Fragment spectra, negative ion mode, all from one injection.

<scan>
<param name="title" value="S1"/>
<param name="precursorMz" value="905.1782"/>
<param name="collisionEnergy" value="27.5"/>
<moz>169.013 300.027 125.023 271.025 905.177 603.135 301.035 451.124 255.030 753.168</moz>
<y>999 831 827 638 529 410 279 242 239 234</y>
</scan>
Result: Ion formula probably C43H37O22-.
Annotated peaks: 300.027: C15H8O7-• | 301.035: C15H9O7- | 451.124: C21H23O11- | 603.135: C28H27O15- | 753.168: C36H33O18- | 905.177: C43H37O22- (precursor)

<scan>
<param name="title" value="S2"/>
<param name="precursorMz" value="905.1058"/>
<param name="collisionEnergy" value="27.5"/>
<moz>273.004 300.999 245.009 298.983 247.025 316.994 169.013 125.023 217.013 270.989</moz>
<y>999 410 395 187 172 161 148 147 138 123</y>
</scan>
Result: Ion C41H29O24-, likely [M-H]- of C41H30O24; structure open. Likely class: Tannins.
Annotated peaks: 247.025: C12H7O6-

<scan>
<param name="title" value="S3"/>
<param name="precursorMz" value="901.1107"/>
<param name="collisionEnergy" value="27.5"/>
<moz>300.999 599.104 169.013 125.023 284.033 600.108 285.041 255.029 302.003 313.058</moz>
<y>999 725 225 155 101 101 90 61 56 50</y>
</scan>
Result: The ion is C42H29O23-.

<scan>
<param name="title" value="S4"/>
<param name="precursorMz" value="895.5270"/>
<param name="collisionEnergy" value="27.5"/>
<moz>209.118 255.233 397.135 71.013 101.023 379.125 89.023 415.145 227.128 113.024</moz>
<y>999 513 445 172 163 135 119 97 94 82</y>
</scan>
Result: Ion formula probably C44H79O18-.
Annotated peaks: 113.024: C5H5O3- | 209.118: C12H17O3- | 227.128: C12H19O4- | 255.233: C16H31O2- | 379.125: C15H23O11- | 397.135: C15H25O12- | 415.145: C15H27O13-

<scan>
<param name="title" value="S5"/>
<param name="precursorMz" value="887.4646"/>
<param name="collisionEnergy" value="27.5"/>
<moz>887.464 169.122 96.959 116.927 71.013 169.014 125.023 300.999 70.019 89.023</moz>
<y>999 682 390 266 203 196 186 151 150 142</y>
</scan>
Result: Ion formula probably C44H71O18-.

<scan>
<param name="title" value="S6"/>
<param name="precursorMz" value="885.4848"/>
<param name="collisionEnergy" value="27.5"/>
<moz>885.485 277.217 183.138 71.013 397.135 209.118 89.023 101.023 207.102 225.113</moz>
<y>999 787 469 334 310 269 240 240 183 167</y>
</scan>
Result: Ion formula probably C45H73O17-.
Annotated peaks: 183.138: C11H19O2- | 207.102: C12H15O3- | 209.118: C12H17O3- | 225.113: C12H17O4- | 277.217: C18H29O2- | 397.135: C15H25O12- | 885.485: C45H73O17- (precursor)

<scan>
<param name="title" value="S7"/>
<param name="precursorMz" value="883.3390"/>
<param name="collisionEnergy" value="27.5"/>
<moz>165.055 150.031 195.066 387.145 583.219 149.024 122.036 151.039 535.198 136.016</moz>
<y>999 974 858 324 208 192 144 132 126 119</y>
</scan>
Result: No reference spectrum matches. Formula: undetermined. By mass alone: 150.031 C6H4N3O2-, 122.036 C5H4N3O-.

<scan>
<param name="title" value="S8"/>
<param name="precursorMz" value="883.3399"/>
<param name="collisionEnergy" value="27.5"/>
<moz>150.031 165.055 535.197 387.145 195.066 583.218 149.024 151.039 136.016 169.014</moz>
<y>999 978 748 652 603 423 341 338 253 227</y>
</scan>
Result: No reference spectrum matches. Formula: undetermined. By mass alone: 150.031 C6H4N3O2-.

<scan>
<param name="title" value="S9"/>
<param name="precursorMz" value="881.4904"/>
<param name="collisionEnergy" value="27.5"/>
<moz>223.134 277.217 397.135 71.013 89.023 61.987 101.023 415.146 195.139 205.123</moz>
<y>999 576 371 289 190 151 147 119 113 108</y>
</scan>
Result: Ion formula probably C46H73O16-.
Annotated peaks: 195.139: C12H19O2- | 205.123: C13H17O2- | 223.134: C13H19O3- | 277.217: C18H29O2- | 397.135: C15H25O12- | 415.146: C15H27O13-

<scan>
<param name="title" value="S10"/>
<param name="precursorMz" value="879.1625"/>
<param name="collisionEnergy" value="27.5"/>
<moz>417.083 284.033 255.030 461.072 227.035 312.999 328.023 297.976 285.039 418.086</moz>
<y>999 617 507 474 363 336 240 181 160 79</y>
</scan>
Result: Ion formula probably C41H35O22-.
Annotated peaks: 227.035: C13H7O4- | 284.033: C15H8O6-• | 417.083: C20H17O10- | 461.072: C21H17O12-

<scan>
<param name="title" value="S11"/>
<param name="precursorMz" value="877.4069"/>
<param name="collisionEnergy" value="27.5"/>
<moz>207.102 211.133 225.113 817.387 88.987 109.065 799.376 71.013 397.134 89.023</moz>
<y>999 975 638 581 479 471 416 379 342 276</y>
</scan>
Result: Ion formula probably C41H65O20-.
Annotated peaks: 207.102: C12H15O3- | 211.133: C12H19O3- | 225.113: C12H17O4- | 397.134: C15H25O12- | 799.376: C39H59O17- | 817.387: C39H61O18-

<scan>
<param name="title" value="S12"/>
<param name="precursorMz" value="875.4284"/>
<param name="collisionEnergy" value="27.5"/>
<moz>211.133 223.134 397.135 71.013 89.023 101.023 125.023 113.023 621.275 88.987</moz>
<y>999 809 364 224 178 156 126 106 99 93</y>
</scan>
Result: Ion formula probably C42H67O19-.
Annotated peaks: 211.133: C12H19O3- | 223.134: C13H19O3- | 397.135: C15H25O12- | 621.275: C28H45O15-

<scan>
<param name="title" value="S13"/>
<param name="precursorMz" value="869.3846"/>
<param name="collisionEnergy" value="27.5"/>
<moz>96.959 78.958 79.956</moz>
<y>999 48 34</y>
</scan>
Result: Ion formula probably C39H65O19S-.

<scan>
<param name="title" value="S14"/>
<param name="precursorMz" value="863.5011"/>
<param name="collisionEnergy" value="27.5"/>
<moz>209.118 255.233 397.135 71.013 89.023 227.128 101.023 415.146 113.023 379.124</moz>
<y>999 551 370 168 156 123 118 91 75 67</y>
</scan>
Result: Ion formula probably C43H75O17-.
Annotated peaks: 209.118: C12H17O3- | 227.128: C12H19O4- | 255.233: C16H31O2- | 379.124: C15H23O11- | 397.135: C15H25O12- | 415.146: C15H27O13-

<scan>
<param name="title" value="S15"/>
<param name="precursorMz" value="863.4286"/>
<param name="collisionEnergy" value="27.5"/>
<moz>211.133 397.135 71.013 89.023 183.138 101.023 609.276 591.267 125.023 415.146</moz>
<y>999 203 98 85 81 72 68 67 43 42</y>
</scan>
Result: Ion formula probably C41H67O19-.
Annotated peaks: 183.138: C11H19O2- | 211.133: C12H19O3- | 397.135: C15H25O12- | 415.146: C15H27O13- | 591.267: C27H43O14- | 609.276: C27H45O15-

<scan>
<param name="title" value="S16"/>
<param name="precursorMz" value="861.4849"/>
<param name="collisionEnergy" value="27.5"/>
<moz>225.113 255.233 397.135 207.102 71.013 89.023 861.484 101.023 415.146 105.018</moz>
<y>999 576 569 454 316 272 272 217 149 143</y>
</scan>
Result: Ion C43H73O17-, likely [M-H]- of C43H74O17; structure open.
Annotated peaks: 207.102: C12H15O3- | 225.113: C12H17O4- | 255.233: C16H31O2- | 397.135: C15H25O12- | 415.146: C15H27O13- | 861.484: C43H73O17- (precursor)

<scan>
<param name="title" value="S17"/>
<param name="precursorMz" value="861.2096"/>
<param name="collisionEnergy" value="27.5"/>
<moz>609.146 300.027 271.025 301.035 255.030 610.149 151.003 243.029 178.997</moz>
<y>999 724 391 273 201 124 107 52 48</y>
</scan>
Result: Ion C39H41O22-, likely [M+HCOO]- of C38H40O20; structure open. Likely class: Flavonoids.
Annotated peaks: 300.027: C15H8O7-• | 609.146: C27H29O16-

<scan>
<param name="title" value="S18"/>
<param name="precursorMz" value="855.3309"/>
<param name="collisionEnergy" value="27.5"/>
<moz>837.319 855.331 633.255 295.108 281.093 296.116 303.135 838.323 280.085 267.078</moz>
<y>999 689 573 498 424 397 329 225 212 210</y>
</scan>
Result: Ion formula probably C41H51N4O16-.
Annotated peaks: 267.078: C15H11N2O3- | 280.085: C16H12N2O3-• | 281.093: C16H13N2O3- | 295.108: C17H15N2O3- | 296.116: C17H16N2O3-• | 303.135: C16H19N2O4- | 633.255: C32H41O13- | 837.319: C41H49N4O15- | 855.331: C41H51N4O16- (precursor)

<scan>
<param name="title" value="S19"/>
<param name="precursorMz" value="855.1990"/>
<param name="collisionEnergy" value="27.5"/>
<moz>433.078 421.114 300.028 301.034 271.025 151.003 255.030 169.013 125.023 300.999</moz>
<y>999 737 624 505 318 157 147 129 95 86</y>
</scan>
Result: Ion formula probably C40H39O21-.
Annotated peaks: 169.013: C7H5O5- | 300.028: C15H8O7-• | 421.114: C20H21O10- | 433.078: C20H17O11-

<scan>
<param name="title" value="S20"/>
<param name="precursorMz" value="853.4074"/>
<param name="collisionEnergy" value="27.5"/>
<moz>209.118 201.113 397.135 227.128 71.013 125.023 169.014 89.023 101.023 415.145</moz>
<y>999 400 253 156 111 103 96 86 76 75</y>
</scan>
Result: Ion formula probably C39H65O20-.
Annotated peaks: 169.014: C7H5O5- | 201.113: C10H17O4- | 209.118: C12H17O3- | 227.128: C12H19O4- | 397.135: C15H25O12- | 415.145: C15H27O13-

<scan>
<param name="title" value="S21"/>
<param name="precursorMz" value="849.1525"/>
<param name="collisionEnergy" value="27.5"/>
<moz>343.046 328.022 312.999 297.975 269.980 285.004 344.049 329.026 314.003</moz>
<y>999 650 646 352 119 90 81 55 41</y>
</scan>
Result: Ion C40H33O21-, likely [M-H]- of C40H34O21; structure open.
Annotated peaks: 343.046: C17H11O8-

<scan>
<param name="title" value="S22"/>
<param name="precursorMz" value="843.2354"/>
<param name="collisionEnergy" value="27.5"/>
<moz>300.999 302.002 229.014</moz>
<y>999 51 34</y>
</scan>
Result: Ion formula probably C40H43O20-.

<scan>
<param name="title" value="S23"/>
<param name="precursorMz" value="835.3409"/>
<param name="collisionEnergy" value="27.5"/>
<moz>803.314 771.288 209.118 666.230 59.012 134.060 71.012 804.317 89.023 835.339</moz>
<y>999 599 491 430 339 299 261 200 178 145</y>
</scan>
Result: Ion formula probably C42H51N4O14-.
Annotated peaks: 134.060: C6H6N4-• | 209.118: C12H17O3- | 666.230: C33H36N3O12- | 771.288: C40H43N4O12- | 803.314: C41H47N4O13- | 835.339: C42H51N4O14- (precursor)

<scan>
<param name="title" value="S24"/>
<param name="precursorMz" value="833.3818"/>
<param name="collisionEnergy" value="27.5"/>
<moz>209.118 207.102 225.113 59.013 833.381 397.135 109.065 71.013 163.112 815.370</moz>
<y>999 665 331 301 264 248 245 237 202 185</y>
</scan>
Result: Ion formula probably C39H61O19-.
Annotated peaks: 163.112: C11H15O- | 207.102: C12H15O3- | 209.118: C12H17O3- | 225.113: C12H17O4- | 397.135: C15H25O12- | 815.370: C39H59O18- | 833.381: C39H61O19- (precursor)

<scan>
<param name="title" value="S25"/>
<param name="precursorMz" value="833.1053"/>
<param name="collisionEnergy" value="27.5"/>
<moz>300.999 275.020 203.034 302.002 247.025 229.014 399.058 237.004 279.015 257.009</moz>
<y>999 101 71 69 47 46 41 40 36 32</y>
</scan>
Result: Ion C35H29O24-, likely [M-H]- of C35H30O24; structure open.
Annotated peaks: 203.034: C11H7O4- | 247.025: C12H7O6- | 275.020: C13H7O7- | 399.058: C16H15O12-

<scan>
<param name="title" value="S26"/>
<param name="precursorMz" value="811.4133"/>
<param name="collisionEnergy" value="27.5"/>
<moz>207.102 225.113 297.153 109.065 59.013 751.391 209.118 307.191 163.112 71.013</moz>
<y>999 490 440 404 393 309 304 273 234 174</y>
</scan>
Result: Ion formula probably C41H63O16-.

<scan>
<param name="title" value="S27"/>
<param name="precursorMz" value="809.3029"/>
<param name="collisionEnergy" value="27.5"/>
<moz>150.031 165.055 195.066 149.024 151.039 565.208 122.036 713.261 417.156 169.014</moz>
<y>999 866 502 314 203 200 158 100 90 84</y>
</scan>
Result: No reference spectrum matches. Formula: undetermined. By mass alone: 150.031 C6H4N3O2-, 122.036 C5H4N3O-.

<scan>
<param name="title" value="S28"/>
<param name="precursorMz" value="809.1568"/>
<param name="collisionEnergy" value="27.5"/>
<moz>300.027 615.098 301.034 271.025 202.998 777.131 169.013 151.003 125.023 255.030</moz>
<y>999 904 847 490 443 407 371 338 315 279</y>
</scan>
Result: Ion formula probably C38H33O20-.
Annotated peaks: 300.027: C15H8O7-• | 615.098: C28H23O16- | 777.131: C37H29O19-

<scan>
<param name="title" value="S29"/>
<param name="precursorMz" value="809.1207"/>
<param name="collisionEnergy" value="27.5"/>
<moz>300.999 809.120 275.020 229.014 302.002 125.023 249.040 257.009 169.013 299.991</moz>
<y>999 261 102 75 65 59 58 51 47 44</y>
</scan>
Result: Ion C37H29O21-, likely [M-H]- of C37H30O21; structure open.
Annotated peaks: 249.040: C12H9O6- | 275.020: C13H7O7- | 809.120: C37H29O21- (precursor)

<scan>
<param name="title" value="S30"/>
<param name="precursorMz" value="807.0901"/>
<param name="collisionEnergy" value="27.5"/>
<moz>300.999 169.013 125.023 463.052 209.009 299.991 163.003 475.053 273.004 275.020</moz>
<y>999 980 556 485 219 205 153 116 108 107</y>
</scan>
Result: Ion C33H27O24-, likely [M-H]- of C33H28O24; structure open.
Annotated peaks: 209.009: C9H5O6- | 275.020: C13H7O7- | 463.052: C20H15O13- | 475.053: C21H15O13-

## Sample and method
Organism listed for the study: Triadica sebifera
Instrument: Q Exactive
Data set: Reference metabolome of Triadica sebifera, several tissues, redundant spectra removed
